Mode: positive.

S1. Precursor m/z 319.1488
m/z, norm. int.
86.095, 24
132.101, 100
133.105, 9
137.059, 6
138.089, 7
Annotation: Tentative composition C13H23N2O7+. Likely class: Carboxylic acids and derivatives. Confidence 0.57. Retention 27 s.
Peak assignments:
m/z 137.059 C8H9O2+
m/z 132.101 C6H14NO2+
m/z 86.095 C5H12N+

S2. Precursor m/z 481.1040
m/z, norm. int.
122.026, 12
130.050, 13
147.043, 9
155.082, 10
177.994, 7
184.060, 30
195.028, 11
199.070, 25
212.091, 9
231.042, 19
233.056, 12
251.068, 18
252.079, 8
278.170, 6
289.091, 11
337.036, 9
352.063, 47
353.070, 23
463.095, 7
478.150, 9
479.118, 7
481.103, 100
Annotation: Mass differences fit H2O to 463.095, C5H7NO3 to 352.063. Candidate ion formulas, none certain: C24H21N2O7S+ 0.22. Retention 38 s.

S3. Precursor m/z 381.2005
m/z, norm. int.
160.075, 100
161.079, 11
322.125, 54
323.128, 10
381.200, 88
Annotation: Likely formula C19H28N2O6 ([M+H]+, ion C19H29N2O6+). Confidence 0.74. Retention 40 s.
Ranked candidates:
C[N+](C)(C)CCc1c[nH]c2ccc(OC3OC(CO)C(O)C(O)C3O)cc12 as [M]+: 0.16
CCN(C)CCc1c[nH]c2ccc(OC3OC(CO)C(O)C(O)C3O)cc12 as [M+H]+: 0.14
CC(C)NCCc1c[nH]c2ccc(OC3OC(CO)C(O)C(O)C3O)cc12 as [M+H]+ (in silico): 0.05
CCN(C)CCc1c[nH]c2cc(OC3OC(CO)C(O)C(O)C3O)ccc12 as [M+H]+: 0.04
not listed: 0.61
Peak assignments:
m/z 381.200 C19H29N2O6+ (precursor)
m/z 322.125 C16H20NO6+ (loss of C3H9N)
m/z 160.075 C10H10NO+

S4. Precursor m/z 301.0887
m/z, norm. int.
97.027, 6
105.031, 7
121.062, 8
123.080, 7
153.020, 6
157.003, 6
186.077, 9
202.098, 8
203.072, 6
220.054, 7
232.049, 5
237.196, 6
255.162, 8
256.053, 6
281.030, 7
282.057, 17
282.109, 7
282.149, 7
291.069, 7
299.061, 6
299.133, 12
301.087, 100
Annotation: The ion is C11H18NaO8+. Another ion of the same compound would help confirm this. Retention 40 s.

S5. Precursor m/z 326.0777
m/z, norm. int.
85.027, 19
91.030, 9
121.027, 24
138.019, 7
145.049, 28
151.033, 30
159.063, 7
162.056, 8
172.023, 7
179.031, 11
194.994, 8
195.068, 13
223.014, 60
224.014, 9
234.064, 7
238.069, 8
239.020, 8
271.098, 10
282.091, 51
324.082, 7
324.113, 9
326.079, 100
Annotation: By mass alone: 172.023 C6H6NO5+. Retention 43 s.

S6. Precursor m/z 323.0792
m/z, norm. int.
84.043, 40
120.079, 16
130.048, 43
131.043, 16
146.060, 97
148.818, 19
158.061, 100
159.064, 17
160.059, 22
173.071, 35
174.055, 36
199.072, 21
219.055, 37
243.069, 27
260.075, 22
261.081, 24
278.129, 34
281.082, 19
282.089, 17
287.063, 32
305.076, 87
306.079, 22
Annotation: By mass alone: 120.079 C8H10N+, 84.043 C4H6NO+. Retention 49 s.

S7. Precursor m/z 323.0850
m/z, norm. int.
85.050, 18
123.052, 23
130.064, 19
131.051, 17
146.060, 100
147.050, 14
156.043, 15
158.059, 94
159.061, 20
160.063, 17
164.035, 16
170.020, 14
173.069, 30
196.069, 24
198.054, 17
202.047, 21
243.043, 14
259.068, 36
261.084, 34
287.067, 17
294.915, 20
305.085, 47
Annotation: Mass differences fit CH2O2 + H2O to 259.068. By mass alone: 130.064 C9H8N+. Retention 51 s.

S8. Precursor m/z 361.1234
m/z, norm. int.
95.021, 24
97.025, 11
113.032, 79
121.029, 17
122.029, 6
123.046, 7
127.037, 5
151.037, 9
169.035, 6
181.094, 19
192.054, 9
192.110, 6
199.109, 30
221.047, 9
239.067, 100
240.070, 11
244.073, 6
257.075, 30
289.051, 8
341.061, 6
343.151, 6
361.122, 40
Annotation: Unknown. Retention 62 s.

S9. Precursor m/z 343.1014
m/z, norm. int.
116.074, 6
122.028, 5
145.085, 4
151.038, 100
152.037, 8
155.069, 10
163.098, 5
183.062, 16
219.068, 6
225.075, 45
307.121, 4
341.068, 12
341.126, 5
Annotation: Tentative composition C15H19O9+. This scan alone may not settle the call. Confidence 0.87. Retention 73 s.
Peak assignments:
m/z 225.075 C11H13O5+
m/z 155.069 C8H11O3+
m/z 151.038 C8H7O3+
m/z 145.085 C7H13O3+

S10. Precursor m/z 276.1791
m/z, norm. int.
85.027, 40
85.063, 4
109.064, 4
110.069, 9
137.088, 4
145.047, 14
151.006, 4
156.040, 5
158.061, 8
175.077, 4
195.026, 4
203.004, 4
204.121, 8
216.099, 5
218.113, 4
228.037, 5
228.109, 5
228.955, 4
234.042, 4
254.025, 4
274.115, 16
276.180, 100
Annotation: By mass alone: 85.027 C4H5O2+. Retention 73 s.

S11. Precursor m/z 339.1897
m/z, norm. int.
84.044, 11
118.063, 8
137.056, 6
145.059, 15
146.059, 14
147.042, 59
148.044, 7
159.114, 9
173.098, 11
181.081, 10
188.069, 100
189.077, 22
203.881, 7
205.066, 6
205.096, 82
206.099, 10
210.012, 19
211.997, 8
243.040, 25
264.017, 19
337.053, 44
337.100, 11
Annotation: By mass alone: 145.059 C5H9N2O3+, 84.044 C4H6NO+. Candidate ion formulas, none certain: C17H27N2O5+ 0.09. Retention 79 s.

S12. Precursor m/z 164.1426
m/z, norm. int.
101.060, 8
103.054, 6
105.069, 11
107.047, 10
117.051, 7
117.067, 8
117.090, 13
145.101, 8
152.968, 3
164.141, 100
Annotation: Tentative composition C11H18N+. Retention 83 s.

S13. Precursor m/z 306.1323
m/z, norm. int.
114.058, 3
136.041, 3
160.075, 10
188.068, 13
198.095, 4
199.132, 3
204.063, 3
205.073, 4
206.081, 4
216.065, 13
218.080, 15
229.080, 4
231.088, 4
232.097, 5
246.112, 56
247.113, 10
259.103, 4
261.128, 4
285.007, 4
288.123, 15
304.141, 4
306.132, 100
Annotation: The ion is C16H20NO5+. Retention 86 s.

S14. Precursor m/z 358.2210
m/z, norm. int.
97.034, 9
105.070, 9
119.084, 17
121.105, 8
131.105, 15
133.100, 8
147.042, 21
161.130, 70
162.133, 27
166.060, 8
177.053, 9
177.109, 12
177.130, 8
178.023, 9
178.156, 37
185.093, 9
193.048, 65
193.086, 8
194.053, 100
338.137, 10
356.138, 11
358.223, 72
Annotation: By mass alone: 161.130 C12H17+, 133.100 C10H13+. Retention 99 s.

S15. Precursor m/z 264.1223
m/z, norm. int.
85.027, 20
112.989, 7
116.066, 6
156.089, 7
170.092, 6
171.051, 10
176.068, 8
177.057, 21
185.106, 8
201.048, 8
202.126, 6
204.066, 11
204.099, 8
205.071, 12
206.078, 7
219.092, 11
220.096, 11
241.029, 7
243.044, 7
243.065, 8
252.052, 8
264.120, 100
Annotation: Unknown. Retention 99 s.

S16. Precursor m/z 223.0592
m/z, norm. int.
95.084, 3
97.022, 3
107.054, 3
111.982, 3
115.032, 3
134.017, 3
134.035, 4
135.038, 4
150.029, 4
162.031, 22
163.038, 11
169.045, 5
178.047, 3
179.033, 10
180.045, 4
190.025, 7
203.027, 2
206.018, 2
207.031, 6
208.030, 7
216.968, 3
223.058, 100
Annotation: The ion is C11H11O5+. Retention 102 s.

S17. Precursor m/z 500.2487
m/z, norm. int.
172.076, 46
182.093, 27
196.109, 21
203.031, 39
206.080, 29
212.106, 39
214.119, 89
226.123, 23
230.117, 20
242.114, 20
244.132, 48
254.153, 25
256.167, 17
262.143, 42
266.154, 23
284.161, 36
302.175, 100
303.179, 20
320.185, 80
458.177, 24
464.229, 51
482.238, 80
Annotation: Likely formula C24H37NO10 ([M+H]+, ion C24H38NO10+). Confidence 0.95. Retention 112 s.
Peak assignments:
m/z 320.185 C18H26NO4+
m/z 284.161 C15H24O5+•
m/z 266.154 C18H20NO+
m/z 262.143 C15H20NO3+
m/z 256.167 C17H22NO+
m/z 254.153 C17H20NO+
m/z 244.132 C15H18NO2+
m/z 242.114 C12H18O5+•
m/z 230.117 C14H16NO2+
m/z 212.106 C14H14NO+
m/z 206.080 C11H12NO3+
m/z 196.109 C11H16O3+•
m/z 182.093 C10H14O3+•
m/z 172.076 C11H10NO+

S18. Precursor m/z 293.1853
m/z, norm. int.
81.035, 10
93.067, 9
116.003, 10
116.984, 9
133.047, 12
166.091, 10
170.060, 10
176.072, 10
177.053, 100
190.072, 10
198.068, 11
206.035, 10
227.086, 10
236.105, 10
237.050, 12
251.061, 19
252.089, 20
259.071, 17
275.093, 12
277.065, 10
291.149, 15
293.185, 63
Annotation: The ion is C16H25N2O3+. This scan alone may not settle the call. Retention 118 s.

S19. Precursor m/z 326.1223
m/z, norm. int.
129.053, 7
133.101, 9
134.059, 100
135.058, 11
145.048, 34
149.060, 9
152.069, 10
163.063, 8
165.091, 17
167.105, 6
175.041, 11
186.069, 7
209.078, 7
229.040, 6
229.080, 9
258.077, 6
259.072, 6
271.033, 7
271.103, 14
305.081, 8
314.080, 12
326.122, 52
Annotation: No annotation. Retention 120 s.

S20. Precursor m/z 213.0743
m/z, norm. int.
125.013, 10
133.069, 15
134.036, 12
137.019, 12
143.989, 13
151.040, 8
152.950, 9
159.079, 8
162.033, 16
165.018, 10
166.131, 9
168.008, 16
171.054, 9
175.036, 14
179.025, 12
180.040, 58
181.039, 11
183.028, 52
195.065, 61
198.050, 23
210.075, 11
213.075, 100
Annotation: Likely formula C10H12O5 ([M+H]+, ion C10H13O5+). Retention 136 s.

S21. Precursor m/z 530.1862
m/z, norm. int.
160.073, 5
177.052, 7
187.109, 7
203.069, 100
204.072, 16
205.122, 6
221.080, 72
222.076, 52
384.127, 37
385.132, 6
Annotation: Tentative composition C23H32NO13+. Confidence 0.51. Retention 140 s.
Peak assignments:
m/z 384.127 C17H22NO9+
m/z 221.080 C12H13O4+
m/z 205.122 C13H17O2+
m/z 203.069 C12H11O3+
m/z 177.052 C10H9O3+

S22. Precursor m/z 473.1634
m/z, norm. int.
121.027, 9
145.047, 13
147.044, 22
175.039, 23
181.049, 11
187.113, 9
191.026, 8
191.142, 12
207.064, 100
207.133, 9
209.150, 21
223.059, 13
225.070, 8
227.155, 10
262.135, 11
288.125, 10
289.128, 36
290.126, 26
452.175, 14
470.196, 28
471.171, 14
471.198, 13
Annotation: Tentative composition C21H29O12+. This scan alone may not settle the call. Retention 140 s.

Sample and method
Organism: Citrus sinensis
Acquired on: maXis 4G
Study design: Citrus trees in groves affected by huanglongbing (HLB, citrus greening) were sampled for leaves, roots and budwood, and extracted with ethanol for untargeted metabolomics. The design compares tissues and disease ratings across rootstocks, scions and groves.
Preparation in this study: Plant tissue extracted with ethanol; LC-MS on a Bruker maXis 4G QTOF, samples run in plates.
Run details: material: Roots; strain: Temple; hlb disease rating: 3; genotype: rootstock: Cleopatra Mandarin
Data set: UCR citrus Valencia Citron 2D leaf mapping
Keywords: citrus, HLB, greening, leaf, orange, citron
